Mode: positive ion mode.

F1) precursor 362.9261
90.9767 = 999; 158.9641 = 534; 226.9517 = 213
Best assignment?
Likely inorganic or metal-containing ion. RT = 6.7 min

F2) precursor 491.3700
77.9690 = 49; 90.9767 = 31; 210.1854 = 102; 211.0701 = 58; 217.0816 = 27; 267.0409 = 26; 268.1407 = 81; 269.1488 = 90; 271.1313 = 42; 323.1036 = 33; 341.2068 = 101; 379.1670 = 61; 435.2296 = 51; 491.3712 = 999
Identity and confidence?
Best ion formula, uncertain: C28H52NaO5+. A better scan would help confirm this. RT = 6.7 min

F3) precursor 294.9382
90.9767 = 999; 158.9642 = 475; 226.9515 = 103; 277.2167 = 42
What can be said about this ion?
Likely inorganic or metal-containing ion. RT = 6.7 min

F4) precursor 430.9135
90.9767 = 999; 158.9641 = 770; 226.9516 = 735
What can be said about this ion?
Likely salt cluster ion: C6H6O12Na7+. RT = 6.9 min

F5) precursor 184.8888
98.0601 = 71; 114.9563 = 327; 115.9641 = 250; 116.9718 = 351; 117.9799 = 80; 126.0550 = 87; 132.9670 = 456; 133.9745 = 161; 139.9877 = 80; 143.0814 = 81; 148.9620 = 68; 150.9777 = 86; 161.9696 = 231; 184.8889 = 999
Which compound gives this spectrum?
Likely inorganic or metal-containing ion. RT = 6.9 min

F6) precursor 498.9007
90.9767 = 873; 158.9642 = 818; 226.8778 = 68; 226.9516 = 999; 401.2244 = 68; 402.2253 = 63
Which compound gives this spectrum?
Likely salt cluster ion: C7H3O10F6Na6+. RT = 7.0 min

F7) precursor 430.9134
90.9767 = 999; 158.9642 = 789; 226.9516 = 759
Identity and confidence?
Likely salt cluster ion: C6H6O12Na7+. RT = 7.0 min

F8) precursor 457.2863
184.8889 = 108; 252.8763 = 62; 289.0984 = 119 = C16H18O3P+; 345.1615 = 361 = C20H26O3P+; 401.2240 = 999 = C24H34O3P+ (loss of C4H8); 457.2861 = 147 = C28H42O3P+ (precursor)
Best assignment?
C28H42O3P+; most likely C28H41O3P as [M+H]+. No structure assigned. RT = 7.0 min.
Ranked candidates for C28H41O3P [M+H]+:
CC(C)(C)c1cc(C(C)(C)C)c2op(O)oc3c(C(C)(C)C)cc(C(C)(C)C)cc3c2c1 (27%)
other (73%)

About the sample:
Species: Homo sapiens
Instrument: Q Exactive
Study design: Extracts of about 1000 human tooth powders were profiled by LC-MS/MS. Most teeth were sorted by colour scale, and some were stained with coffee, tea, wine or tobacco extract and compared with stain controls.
This injection: material: tooth powder; method: C18 reverse phase, ESI positive, Q Exactive; clinical group: no disease reported; extract: methanol-water (1:1)
Dataset: phase2 1000 teeth
Accession: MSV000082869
